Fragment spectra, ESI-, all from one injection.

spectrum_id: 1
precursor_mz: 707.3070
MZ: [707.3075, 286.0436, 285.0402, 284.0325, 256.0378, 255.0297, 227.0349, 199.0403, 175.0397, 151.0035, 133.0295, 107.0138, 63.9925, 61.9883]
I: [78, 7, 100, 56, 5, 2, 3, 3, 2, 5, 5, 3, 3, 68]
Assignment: Tentative composition C39H47O12-. Energy setting: 27.5.

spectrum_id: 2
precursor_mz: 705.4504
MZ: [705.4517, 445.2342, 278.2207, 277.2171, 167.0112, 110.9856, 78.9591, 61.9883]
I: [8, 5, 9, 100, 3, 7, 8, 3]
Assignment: [M-H]- of C40H67O8P; probably CCC=CCC=CCC=CCCCCCCCC(=O)OCC(COP(=O)(O)OC)OC(=O)CCCCCCCC=CCC=CCC=CCC or a near isomer. Estimated probability 0.73. Energy setting: 27.5.
Assigned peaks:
  705.4517: C40H66O8P- precursor
  277.2171: C18H29O2-
  110.9856: CH4O4P-
  78.9591: O3P-
Possible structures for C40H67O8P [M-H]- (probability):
  CCC=CCC=CCC=CCCCCCCCC(=O)OCC(COP(=O)(O)OC)OC(=O)CCCCCCCC=CCC=CCC=CCC: 0.73
  CCC=CCC=CCC=CCC=CCCCCCCC(=O)OC(COC(=O)CCCCCCCC=CCC=CCCC)COP(=O)(O)OC: 0.04
  none of these: 0.23

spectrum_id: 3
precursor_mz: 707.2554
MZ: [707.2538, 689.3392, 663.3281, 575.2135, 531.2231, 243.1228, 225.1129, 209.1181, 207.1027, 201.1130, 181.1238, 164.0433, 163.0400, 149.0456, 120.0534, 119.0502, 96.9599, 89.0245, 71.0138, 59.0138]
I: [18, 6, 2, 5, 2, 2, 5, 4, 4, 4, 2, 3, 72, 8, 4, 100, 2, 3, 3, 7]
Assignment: Likely formula C34H44O16 ([M-H]-, ion C34H43O16-). Estimated probability 0.85. Energy setting: 27.5.
Assigned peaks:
  707.2538: C34H43O16- precursor
  575.2135: C29H35O12-
  225.1129: C12H17O4-
  209.1181: C12H17O3-
  207.1027: C12H15O3-
  163.0400: C9H7O3-
  149.0456: C5H9O5-
  119.0502: C8H7O-
  59.0138: C2H3O2-

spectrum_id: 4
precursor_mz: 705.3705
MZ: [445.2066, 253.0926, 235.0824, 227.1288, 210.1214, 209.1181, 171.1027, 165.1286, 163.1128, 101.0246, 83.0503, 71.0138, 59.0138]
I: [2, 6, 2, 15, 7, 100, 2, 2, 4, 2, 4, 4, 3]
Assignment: Tentative composition C34H57O15-. Estimated probability 0.51. Energy setting: 27.5.
Assigned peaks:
  253.0926: C9H17O8-
  227.1288: C12H19O4-
  209.1181: C12H17O3-
  83.0503: C5H7O-

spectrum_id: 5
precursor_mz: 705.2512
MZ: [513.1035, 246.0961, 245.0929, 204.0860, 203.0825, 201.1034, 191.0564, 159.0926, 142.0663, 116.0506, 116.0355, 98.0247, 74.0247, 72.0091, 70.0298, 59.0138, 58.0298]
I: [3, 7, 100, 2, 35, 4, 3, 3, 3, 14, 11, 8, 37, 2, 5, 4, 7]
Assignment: Low-mass fragments fit 116.0506 C8H6N-, 116.0355 C4H6NO3-, 98.0247 C4H4NO2-, 74.0247 C2H4NO2-, 70.0298 C3H4NO-, 58.0298 C2H4NO-. Possible markers: 74.0247 (glycinate). No confident formula. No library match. Energy setting: 27.5.

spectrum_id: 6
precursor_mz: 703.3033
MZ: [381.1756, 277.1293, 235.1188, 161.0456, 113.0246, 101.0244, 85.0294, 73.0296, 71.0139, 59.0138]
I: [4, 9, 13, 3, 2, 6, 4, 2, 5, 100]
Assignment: Ranked ion formulas (unconfirmed): C29H51O19- 0.90. Assuming C29H51O19-: peaks explained: 277.1293 C12H21O7-, 235.1188 C10H19O6-, 101.0244 C4H5O3-, 71.0139 C3H3O2-, 59.0138 C2H3O2-. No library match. Energy setting: 27.5.

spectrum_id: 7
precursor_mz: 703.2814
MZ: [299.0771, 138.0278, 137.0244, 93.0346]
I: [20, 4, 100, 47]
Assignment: Tentative composition C32H47O17-. Estimated probability 0.63. Energy setting: 27.5.
Assigned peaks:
  299.0771: C13H15O8-
  137.0244: C7H5O3-
  93.0346: C6H5O-

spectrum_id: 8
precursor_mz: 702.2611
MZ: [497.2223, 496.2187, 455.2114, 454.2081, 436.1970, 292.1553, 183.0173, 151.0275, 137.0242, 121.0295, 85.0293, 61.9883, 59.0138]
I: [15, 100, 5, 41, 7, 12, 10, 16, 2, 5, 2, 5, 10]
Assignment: Low-mass fragments fit 59.0138 C2H3O2-. No confident formula. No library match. Energy setting: 27.5.

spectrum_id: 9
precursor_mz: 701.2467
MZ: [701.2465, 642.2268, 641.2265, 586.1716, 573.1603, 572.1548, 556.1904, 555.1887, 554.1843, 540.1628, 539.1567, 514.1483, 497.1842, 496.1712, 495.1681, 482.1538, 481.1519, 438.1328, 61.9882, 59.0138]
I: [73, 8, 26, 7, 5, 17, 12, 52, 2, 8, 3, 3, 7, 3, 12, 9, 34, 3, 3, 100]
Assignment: Precursor loses C2H4O2 to 641.2265, C6H10O4 to 555.1887. Low-mass fragments fit 59.0138 C2H3O2-. Ranked ion formulas (unconfirmed): C33H38FN4O12- 0.50; C35H40F2N2O9P- 0.50. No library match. Energy setting: 27.5.

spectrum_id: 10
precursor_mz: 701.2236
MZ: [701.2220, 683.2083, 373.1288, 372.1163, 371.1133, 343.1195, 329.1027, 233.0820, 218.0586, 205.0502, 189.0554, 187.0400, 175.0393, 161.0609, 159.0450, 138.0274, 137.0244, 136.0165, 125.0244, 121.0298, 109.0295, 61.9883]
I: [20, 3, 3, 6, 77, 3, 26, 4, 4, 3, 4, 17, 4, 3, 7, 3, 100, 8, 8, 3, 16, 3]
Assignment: Low-mass fragments fit 137.0244 C7H5O3-, 125.0244 C6H5O3-, 109.0295 C6H5O2-. Possible markers: 137.0244 (hydroxybenzoate). No confident formula. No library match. Energy setting: 27.5.

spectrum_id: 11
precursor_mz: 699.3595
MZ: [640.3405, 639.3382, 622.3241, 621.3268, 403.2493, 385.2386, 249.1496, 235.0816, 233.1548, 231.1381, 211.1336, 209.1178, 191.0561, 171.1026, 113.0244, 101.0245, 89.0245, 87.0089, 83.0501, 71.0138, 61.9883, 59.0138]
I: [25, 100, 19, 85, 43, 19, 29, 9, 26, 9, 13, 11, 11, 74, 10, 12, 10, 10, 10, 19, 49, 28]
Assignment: Precursor loses C2H4O2 to 639.3382. Low-mass fragments fit 113.0244 C5H5O3-, 101.0245 C4H5O3-, 89.0245 C3H5O3-, 87.0089 C3H3O3-, 83.0501 C5H7O-, 71.0138 C3H3O2-, 59.0138 C2H3O2-. No confident formula. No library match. Energy setting: 27.5.

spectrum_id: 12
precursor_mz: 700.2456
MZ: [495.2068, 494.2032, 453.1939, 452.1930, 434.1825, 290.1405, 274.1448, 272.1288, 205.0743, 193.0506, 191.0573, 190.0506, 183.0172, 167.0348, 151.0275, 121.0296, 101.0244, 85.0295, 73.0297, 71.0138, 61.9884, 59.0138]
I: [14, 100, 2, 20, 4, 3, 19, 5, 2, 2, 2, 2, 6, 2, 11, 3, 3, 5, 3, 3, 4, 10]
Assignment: Low-mass fragments fit 59.0138 C2H3O2-. No confident formula. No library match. Energy setting: 27.5.

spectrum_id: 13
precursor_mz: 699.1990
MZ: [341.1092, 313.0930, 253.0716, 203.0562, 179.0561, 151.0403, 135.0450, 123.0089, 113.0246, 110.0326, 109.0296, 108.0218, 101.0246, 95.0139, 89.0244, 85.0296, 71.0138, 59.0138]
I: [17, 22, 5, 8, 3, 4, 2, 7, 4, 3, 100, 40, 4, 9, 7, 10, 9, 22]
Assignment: Ranked ion formulas (unconfirmed): C27H39O21- 0.89; C40H31N2O10- 0.09. Top candidate: [M-H]- of C27H40O21. Assuming C27H39O21-: main product ions: 341.1092 C12H21O11-, 313.0930 C14H17O8-, 253.0716 C12H13O6-, 203.0562 C8H11O6-, 151.0403 C8H7O3-, 109.0296 C6H5O2-, 101.0246 C4H5O3-, 95.0139 C5H3O2-, 89.0244 C3H5O3-, 85.0296 C4H5O2-, 71.0138 C3H3O2-, 59.0138 C2H3O2-. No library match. Energy setting: 27.5.

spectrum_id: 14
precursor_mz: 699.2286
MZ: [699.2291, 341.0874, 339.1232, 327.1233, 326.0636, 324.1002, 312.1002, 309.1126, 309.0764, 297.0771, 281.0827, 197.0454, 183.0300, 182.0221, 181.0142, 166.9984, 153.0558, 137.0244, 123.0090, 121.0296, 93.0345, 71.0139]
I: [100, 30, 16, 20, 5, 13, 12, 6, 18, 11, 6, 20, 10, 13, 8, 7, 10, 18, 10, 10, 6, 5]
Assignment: Low-mass fragments fit 153.0558 C8H9O3-, 93.0345 C6H5O-, 71.0139 C3H3O2-. Possible markers: 93.0345 (phenolate). No confident formula. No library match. Energy setting: 27.5.

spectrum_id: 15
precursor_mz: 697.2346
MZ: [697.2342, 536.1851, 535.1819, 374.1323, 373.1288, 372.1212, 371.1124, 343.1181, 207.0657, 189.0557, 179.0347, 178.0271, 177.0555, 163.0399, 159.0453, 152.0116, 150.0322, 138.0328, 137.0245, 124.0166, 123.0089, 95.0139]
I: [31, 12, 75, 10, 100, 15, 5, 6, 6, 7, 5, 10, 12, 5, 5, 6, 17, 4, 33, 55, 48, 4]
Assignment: Likely formula C32H42O17 ([M-H]-, ion C32H41O17-). Likely class: Lignan glycosides. Estimated probability 0.81. Energy setting: 27.5.
Assigned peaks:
  697.2342: C32H41O17- precursor
  535.1819: C26H31O12-
  372.1212: C20H20O7-•
  189.0557: C11H9O3-
  179.0347: C9H7O4-
  178.0271: C9H6O4-•
  177.0555: C10H9O3-
  163.0399: C9H7O3-
  159.0453: C10H7O2-
  150.0322: C8H6O3-•
  137.0245: C7H5O3-
  124.0166: C6H4O3-•
  95.0139: C5H3O2-
Possible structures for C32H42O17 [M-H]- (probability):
  COc1cc(C2OCC3(O)C(c4ccc(OC5OC(CO)C(O)C(O)C5O)c(OC)c4)OCC23)ccc1OC1OC(CO)C(O)C(O)C1O: 0.15
  COc1cc(C2OCC3C(c4ccc(OOC5OC(CO)C(O)C(O)C5OC5OC(CO)C(O)C(O)C5O)c(OC)c4)OCC23)ccc1O: 0.03
  none of these: 0.82

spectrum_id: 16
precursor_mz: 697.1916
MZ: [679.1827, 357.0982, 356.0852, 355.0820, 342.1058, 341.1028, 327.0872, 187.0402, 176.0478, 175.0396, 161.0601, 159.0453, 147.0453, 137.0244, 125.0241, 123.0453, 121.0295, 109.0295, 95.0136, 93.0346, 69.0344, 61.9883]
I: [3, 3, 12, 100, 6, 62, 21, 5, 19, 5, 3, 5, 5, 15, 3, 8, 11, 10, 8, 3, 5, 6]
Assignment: Low-mass fragments fit 137.0244 C7H5O3-, 123.0453 C7H7O2-, 109.0295 C6H5O2-, 95.0136 C5H3O2-, 69.0344 C4H5O-. No confident formula. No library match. Energy setting: 27.5.

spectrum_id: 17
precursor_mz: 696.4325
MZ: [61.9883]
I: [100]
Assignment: Tentative composition C37H62NO11-. Likely class: Steroids and steroid derivatives. Estimated probability 0.60. Energy setting: 27.5.

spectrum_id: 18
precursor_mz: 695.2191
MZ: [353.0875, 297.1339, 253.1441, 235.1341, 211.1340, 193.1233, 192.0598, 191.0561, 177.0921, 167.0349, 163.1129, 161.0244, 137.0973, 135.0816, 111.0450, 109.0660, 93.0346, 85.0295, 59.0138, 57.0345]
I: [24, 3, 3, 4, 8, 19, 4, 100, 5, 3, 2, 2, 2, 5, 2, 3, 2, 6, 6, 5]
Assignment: Tentative composition C32H39O17-. Estimated probability 0.82. Energy setting: 27.5.
Assigned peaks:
  353.0875: C16H17O9-
  211.1340: C12H19O3-
  193.1233: C12H17O2-
  191.0561: C7H11O6-
  177.0921: C11H13O2-
  135.0816: C9H11O-
  85.0295: C4H5O2-
  59.0138: C2H3O2-
  57.0345: C3H5O-

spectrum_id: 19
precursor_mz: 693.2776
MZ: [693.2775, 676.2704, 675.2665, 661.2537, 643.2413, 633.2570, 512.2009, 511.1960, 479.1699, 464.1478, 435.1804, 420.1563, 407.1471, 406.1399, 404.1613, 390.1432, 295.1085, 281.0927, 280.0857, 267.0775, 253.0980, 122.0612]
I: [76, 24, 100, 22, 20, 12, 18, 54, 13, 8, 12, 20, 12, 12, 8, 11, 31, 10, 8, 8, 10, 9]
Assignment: Precursor loses CH4O to 661.2537, C2H4O2 to 633.2570. Low-mass fragments fit 122.0612 C7H8NO-. No confident formula. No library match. Energy setting: 27.5.

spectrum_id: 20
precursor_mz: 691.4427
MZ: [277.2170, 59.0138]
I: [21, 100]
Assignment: Tentative composition C39H63O10-. Estimated probability 0.82. Energy setting: 27.5.
Assigned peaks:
  59.0138: C2H3O2-

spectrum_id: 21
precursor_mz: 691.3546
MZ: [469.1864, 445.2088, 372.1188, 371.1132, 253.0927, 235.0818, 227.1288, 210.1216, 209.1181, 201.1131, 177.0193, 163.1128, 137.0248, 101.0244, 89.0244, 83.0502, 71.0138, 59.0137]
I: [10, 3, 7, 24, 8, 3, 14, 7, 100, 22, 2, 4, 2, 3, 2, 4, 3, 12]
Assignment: Tentative composition C33H55O15-. Estimated probability 0.51. Energy setting: 27.5.
Assigned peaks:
  253.0927: C9H17O8-
  227.1288: C12H19O4-
  209.1181: C12H17O3-
  201.1131: C10H17O4-
  83.0502: C5H7O-
  59.0137: C2H3O2-

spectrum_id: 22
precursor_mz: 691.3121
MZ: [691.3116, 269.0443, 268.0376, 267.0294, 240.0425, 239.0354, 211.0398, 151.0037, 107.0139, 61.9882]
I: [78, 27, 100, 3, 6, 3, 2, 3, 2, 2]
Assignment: Likely formula C39H48O11 ([M-H]-, ion C39H47O11-). Estimated probability 0.89. Energy setting: 27.5.
Assigned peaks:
  691.3116: C39H47O11- precursor
  268.0376: C15H8O5-•

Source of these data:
Source given for the study: Zanthoxylum armatum
Acquired on: Q Exactive
Title: Reference metabolome of Zanthoxylum armatum, several tissues, redundant spectra removed
